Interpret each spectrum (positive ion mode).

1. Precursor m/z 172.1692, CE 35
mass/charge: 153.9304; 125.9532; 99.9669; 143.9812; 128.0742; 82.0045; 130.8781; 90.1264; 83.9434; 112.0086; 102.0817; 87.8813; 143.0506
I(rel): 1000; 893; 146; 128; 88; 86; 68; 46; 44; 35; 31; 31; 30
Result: Best ion formula, uncertain: C10H22NO+. Much of the strong signal is not assigned to this ion. The spectrum may be mixed. Elutes at 16.8 min.

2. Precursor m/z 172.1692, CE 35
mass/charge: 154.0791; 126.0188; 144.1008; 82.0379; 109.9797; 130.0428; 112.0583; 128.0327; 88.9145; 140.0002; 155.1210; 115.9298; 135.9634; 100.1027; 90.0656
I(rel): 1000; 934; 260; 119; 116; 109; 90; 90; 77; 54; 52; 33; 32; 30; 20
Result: Best ion formula, uncertain: C10H22NO+. Much of the strong signal is not assigned to this ion. Elutes at 16.8 min.

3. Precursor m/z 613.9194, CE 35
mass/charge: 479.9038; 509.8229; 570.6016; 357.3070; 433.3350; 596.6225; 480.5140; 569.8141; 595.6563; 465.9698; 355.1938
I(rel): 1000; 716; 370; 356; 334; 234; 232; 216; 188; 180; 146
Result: Likely inorganic or metal-containing ion. The spectrum may be mixed. Elutes at 16.8 min.

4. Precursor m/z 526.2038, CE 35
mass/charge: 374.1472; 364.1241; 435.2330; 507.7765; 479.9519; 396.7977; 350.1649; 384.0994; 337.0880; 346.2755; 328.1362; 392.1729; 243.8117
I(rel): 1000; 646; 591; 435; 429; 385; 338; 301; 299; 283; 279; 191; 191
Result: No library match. Ranked ion formulas (unconfirmed): C24H36N3O6S2+ (score 0.08, explains 64%). The spectrum may be mixed. Elutes at 16.9 min.

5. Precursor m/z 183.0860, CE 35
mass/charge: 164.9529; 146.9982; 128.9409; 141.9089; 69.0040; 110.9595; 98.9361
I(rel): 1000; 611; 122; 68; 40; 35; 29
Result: Best ion formula, uncertain: C6H15O6+. A better scan would help confirm this. Much of the strong signal is not assigned to this ion. The spectrum may be mixed. Elutes at 16.9 min.

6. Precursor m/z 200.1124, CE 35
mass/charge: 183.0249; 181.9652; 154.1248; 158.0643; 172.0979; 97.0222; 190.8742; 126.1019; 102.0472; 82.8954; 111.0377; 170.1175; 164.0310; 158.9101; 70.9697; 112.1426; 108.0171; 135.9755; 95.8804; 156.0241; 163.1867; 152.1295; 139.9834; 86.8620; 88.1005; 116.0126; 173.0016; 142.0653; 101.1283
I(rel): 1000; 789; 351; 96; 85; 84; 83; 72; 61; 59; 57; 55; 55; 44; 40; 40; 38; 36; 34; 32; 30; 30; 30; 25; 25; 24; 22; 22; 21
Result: Best ion formula, uncertain: C6H18NO6+. Another ion of the same compound would help confirm this. Much of the strong signal is not assigned to this ion. The spectrum may be mixed. Elutes at 16.9 min.

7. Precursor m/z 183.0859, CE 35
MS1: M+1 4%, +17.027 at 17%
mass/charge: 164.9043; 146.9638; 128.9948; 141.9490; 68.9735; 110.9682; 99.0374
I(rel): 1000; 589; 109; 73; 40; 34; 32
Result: Best ion formula, uncertain: C6H15O6+. A better scan would help confirm this. Much of the strong signal is not assigned to this ion. Elutes at 16.9 min.

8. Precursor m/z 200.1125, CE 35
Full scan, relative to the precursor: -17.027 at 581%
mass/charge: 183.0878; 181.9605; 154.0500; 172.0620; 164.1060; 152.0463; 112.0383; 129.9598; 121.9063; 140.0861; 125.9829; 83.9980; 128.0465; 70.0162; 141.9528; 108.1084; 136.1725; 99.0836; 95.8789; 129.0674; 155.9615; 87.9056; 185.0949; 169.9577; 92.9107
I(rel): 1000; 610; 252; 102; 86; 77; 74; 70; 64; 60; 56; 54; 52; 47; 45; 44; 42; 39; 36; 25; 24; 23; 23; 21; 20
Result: Best ion formula, uncertain: C6H18NO6+. Another ion of the same compound would help confirm this. Elutes at 17.0 min.

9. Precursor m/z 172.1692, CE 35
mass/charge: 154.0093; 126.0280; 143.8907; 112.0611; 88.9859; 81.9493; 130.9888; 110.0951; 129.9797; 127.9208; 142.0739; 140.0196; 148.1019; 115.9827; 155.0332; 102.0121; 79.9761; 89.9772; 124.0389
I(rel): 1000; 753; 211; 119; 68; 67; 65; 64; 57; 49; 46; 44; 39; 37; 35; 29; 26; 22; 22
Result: Best ion formula, uncertain: C10H22NO+. Much of the strong signal is not assigned to this ion. Elutes at 17.2 min.

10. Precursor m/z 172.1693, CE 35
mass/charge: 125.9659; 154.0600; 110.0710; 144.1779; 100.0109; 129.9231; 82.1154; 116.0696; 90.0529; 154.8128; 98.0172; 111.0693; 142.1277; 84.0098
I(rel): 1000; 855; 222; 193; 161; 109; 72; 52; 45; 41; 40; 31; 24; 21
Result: Best ion formula, uncertain: C10H22NO+. A better scan would help confirm this. Much of the strong signal is not assigned to this ion. The spectrum may be mixed. Elutes at 17.2 min.

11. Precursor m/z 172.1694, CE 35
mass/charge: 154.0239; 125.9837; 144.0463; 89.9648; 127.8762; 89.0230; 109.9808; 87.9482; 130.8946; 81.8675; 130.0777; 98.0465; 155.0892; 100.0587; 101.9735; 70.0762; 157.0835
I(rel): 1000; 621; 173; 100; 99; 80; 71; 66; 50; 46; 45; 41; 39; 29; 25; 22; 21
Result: Best ion formula, uncertain: C10H22NO+. Much of the strong signal is not assigned to this ion. Elutes at 17.5 min.

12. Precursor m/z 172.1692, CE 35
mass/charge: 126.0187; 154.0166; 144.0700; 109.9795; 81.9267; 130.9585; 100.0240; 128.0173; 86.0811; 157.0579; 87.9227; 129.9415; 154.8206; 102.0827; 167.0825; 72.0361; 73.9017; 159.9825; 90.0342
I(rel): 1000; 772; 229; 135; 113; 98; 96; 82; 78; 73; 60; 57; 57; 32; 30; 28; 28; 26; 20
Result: Best ion formula, uncertain: C10H22NO+. A better scan would help confirm this. Much of the strong signal is not assigned to this ion. Elutes at 17.6 min.

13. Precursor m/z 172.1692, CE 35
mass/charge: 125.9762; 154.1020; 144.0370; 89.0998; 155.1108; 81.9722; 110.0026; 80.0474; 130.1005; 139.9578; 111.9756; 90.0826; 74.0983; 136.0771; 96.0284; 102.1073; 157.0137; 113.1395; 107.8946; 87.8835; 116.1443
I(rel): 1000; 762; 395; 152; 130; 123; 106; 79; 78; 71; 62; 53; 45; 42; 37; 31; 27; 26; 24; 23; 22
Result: Best ion formula, uncertain: C10H22NO+. A better scan would help confirm this. Much of the strong signal is not assigned to this ion. The spectrum may be mixed. Elutes at 18.0 min.

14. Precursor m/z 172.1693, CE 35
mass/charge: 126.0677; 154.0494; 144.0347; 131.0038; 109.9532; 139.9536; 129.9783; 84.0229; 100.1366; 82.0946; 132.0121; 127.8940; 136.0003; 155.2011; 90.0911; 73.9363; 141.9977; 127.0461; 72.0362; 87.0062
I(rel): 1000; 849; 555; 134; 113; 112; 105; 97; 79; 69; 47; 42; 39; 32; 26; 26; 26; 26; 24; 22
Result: Best ion formula, uncertain: C10H22NO+. A better scan would help confirm this. Much of the strong signal is not assigned to this ion. Elutes at 18.1 min.

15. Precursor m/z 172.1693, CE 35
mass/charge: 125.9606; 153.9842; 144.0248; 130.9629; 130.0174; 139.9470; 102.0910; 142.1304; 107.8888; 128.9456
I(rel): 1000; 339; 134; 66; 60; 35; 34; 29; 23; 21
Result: Best ion formula, uncertain: C10H22NO+. Much of the strong signal is not assigned to this ion. Elutes at 18.4 min.

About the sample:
Listed for the study as a whole: Petroselinum crispum, blank sample
Mass spectrometer: LTQ-FT (Thermo Fisher Scientific)
Sample metadata: cultivar: Paramount; tissue: shoot; organism: Petroselinum crispum; treatment: greenhouse grown
Project: LC-MS analysis of parsley
Accession: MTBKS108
